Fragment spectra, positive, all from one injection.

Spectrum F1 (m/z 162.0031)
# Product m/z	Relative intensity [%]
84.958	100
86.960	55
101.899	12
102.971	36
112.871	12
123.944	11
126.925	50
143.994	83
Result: Likely inorganic or metal-containing ion. A better scan would help confirm this. (p = 0.77). tR 1.6 min.

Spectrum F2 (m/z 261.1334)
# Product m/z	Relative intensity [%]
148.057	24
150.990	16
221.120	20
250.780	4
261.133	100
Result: Best ion formula, uncertain: C10H22NaO6+. This ion alone may not settle the call. tR 1.7 min.

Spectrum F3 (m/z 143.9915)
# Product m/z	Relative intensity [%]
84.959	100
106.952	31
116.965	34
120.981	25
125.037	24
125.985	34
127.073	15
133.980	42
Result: Likely inorganic or metal-containing ion. A better scan would help confirm this. (p = 0.72). tR 1.7 min.

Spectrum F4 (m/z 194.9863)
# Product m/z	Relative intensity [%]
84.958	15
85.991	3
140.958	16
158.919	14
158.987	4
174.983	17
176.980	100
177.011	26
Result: Likely inorganic or metal-containing ion. (p = 0.80). tR 1.7 min.

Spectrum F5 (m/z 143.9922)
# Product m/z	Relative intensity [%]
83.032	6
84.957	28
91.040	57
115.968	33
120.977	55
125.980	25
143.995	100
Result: Likely inorganic or metal-containing ion. A better scan would help confirm this. (p = 0.56). tR 1.8 min.

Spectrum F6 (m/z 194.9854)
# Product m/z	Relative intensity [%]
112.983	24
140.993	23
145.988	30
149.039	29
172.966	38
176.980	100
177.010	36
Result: Likely inorganic or metal-containing ion. A better scan would help confirm this. (p = 0.78). tR 1.8 min.

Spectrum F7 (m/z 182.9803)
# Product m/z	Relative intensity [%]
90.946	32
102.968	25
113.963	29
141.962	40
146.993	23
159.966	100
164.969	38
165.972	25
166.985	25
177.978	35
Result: Likely inorganic or metal-containing ion. A better scan would help confirm this. (p = 0.78). tR 1.9 min.

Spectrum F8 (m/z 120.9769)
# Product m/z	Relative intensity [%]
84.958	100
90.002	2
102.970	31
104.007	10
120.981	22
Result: Likely inorganic or metal-containing ion. A better scan would help confirm this. (p = 0.71). tR 2.0 min.

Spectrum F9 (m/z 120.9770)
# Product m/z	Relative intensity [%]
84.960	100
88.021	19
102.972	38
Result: Likely inorganic or metal-containing ion. A better scan would help confirm this. (p = 0.78). tR 2.0 min.

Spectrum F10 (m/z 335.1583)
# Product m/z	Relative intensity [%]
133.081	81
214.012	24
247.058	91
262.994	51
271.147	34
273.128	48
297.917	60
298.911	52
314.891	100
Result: Best ion formula, uncertain: C20H24NaO3+. This ion alone may not settle the call. tR 2.0 min.

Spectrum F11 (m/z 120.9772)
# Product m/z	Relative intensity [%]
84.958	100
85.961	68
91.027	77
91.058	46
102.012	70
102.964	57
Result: Likely inorganic or metal-containing ion. A better scan would help confirm this. (p = 0.63). tR 2.1 min.

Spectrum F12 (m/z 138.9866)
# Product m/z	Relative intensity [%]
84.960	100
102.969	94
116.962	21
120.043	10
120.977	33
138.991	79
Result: Likely inorganic or metal-containing ion. A better scan would help confirm this. (p = 0.76). tR 2.1 min.

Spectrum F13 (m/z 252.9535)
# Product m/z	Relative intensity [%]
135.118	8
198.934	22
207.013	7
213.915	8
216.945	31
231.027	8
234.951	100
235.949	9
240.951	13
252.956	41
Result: Likely inorganic or metal-containing ion. (p = 0.80). tR 2.1 min.

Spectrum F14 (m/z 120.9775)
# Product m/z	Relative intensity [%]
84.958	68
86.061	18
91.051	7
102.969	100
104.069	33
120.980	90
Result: Likely inorganic or metal-containing ion. A better scan would help confirm this. (p = 0.78). tR 2.1 min.

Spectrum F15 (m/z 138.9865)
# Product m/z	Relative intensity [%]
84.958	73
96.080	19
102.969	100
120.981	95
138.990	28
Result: Likely inorganic or metal-containing ion. A better scan would help confirm this. (p = 0.78). tR 2.1 min.

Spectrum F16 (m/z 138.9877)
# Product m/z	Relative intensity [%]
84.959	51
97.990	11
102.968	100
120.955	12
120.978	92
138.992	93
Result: Likely inorganic or metal-containing ion. A better scan would help confirm this. (p = 0.77). tR 2.1 min.

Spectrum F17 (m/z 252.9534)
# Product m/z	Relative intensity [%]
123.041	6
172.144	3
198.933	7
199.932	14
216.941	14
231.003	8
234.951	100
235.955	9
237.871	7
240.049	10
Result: Likely inorganic or metal-containing ion. (p = 0.80). tR 2.1 min.

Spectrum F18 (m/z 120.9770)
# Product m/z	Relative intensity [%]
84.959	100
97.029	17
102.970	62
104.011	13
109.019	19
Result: Likely inorganic or metal-containing ion. (p = 0.80). tR 2.1 min.

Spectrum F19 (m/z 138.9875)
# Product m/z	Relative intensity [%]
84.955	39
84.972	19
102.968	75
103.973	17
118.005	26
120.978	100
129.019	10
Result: Likely inorganic or metal-containing ion. A better scan would help confirm this. (p = 0.74). tR 2.1 min.

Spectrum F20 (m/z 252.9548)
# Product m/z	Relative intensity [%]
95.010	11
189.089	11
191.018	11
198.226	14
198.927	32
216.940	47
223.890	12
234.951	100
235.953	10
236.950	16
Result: Likely inorganic or metal-containing ion. (p = 0.80). tR 2.1 min.

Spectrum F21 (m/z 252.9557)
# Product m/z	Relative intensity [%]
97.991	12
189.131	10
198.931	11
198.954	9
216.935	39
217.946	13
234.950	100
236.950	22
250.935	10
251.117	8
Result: Likely inorganic or metal-containing ion. A better scan would help confirm this. (p = 0.74). tR 2.3 min.

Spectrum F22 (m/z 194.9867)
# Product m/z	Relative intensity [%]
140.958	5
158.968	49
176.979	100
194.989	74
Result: Likely inorganic or metal-containing ion. A better scan would help confirm this. (p = 0.73). tR 2.4 min.

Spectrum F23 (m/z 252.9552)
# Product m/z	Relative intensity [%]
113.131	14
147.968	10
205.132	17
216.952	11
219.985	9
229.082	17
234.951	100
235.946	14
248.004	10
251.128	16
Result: Likely inorganic or metal-containing ion. A better scan would help confirm this. (p = 0.75). tR 2.4 min.

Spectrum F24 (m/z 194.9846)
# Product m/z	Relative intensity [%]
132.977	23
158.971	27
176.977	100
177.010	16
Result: Likely inorganic or metal-containing ion. (p = 0.80). tR 2.4 min.

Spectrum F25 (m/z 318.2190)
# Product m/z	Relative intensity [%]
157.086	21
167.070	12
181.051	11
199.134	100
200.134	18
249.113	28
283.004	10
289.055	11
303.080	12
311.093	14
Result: Tentative formulas, best first: C16H33NO3P+, score 0.22. tR 2.7 min.

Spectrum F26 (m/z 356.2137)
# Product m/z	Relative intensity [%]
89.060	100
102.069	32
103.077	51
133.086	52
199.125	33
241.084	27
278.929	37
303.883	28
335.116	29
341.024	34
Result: Small ions: 103.077 C5H11O2+, 89.060 C4H9O2+. Often a marker: 89.060 (polyethylene glycol unit); isomers are possible. tR 3.3 min.

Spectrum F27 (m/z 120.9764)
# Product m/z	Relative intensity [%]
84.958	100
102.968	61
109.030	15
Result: Likely inorganic or metal-containing ion. A better scan would help confirm this. (p = 0.78). tR 3.6 min.

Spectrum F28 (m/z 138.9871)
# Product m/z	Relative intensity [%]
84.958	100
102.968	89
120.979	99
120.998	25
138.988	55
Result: Likely inorganic or metal-containing ion. A better scan would help confirm this. (p = 0.70). tR 3.6 min.

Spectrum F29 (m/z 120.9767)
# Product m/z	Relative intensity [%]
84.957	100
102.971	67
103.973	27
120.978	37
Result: Likely inorganic or metal-containing ion. A better scan would help confirm this. (p = 0.78). tR 3.6 min.

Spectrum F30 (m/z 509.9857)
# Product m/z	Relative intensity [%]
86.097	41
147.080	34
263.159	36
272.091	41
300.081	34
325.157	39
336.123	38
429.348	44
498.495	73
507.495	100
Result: Small ions: 86.097 C5H12N+. Often a marker: 86.097 (leucine or isoleucine immonium); isomers are possible. tR 3.7 min.

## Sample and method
Source: Homo sapiens
Instrument: maXis
Preparation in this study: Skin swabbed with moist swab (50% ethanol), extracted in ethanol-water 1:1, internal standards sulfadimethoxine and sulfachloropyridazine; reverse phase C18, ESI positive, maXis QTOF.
This injection: method: C18 reverse phase, ESI positive, maXis; clinical group: healthy; material: facial skin swab; extract: ethanol-water 1:1
Dataset: Shiseido skin samples
